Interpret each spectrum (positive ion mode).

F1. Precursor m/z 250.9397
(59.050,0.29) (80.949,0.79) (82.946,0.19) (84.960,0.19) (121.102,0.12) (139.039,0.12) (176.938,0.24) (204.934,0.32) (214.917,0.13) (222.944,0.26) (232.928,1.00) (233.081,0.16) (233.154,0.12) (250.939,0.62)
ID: Likely inorganic or metal-containing ion. tR 0.2 min.

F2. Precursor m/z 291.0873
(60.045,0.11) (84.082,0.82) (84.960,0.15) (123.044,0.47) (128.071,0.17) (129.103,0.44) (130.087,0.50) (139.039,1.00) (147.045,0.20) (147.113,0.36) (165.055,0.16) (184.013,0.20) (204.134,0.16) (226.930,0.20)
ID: Fragments with one fitting formula: 147.113 C6H15N2O2+, 139.039 C7H7O3+, 130.087 C6H12NO2+, 129.103 C6H13N2O+, 128.071 C6H10NO2+, 123.044 C7H7O2+, 84.082 C5H10N+. Often a marker: 84.082 (lysine or pipecolate immonium); isomers are possible. Ranked ion formulas (unconfirmed): C8H15N6O4S+ 0.12. tR 0.2 min.

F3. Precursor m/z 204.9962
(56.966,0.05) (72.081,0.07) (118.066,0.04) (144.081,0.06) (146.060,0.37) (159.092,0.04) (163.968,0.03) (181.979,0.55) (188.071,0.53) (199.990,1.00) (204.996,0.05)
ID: No confident match or formula. tR 0.4 min.

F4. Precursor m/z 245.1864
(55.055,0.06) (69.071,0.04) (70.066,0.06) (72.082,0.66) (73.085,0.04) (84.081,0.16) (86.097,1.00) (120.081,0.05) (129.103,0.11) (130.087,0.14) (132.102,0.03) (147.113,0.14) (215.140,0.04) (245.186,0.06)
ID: [M+H]+ of C12H24N2O3; a weak lead is Leucylleucine, CC(C)CC(N)C(=O)NC(CC(C)C)C(=O)O or something close to it. Class: Carboxylic acids and derivatives. tR 0.7 min.
Chance of each structure for C12H24N2O3 [M+H]+: Leucylleucine, CC(C)CC(N)C(=O)NC(CC(C)C)C(=O)O (11%); Isoleucylisoleucine, CCC(C)C(N)C(=O)NC(C(=O)O)C(C)CC (6%); H-Leu-Ile-OH, CCC(C)C(NC(=O)C(N)CC(C)C)C(=O)O (6%); H-Ile-Leu-OH, CCC(C)C(N)C(=O)NC(CC(C)C)C(=O)O (3%); not listed (74%)

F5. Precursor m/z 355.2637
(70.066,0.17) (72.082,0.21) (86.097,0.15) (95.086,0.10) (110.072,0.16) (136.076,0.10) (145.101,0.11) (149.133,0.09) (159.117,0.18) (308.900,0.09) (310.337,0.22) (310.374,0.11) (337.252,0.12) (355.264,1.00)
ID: Fragments with one fitting formula: 159.117 C12H15+, 149.133 C11H17+, 145.101 C11H13+, 136.076 C8H10NO+, 95.086 C7H11+, 86.097 C5H12N+, 72.082 C4H10N+, 70.066 C4H8N+. Often a marker: 136.076 (tyrosine immonium), 86.097 (leucine or isoleucine immonium), 70.066 (proline immonium); isomers are possible. tR 1.2 min.

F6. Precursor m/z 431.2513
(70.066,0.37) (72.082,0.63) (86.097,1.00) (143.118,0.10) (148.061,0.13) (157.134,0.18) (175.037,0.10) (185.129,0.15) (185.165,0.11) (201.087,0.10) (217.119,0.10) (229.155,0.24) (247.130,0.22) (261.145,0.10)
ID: [M+H]+ of C19H34N4O7; a weak lead is CCC(C)C(N)C(=O)NC(C)C(=O)NC(C(=O)NC(CCC(=O)O)C(=O)O)C(C)C or something close to it. tR 1.3 min.

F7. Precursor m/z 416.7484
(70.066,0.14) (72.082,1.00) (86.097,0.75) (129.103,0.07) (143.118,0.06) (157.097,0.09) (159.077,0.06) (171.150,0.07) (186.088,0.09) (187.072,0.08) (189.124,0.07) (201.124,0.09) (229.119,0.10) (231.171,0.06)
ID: Fragments with one fitting formula: 171.150 C9H19N2O+, 159.077 C6H11N2O3+, 157.097 C7H13N2O2+, 143.118 C7H15N2O+, 129.103 C6H13N2O+, 86.097 C5H12N+, 72.082 C4H10N+, 70.066 C4H8N+. Often a marker: 86.097 (leucine or isoleucine immonium); isomers are possible. tR 1.5 min.

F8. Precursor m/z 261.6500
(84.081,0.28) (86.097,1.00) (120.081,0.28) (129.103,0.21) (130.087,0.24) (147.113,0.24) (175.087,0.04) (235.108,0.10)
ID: No confident match or formula. tR 1.8 min.

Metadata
Organism: Mus musculus
Instrument: Q Exactive
Study design: Mouse fecal samples from ApoE knockout mice were analysed by LC-MS/MS to validate novel bile acid conjugates annotated by the COSMIC workflow. Runs include synthetic bile acid standards, fecal samples and samples spiked with standards.
This injection: dose: 0.3 uM; genotype: ApoE knockout; material: feces; treatment: spike-in Phe-DCA
Title: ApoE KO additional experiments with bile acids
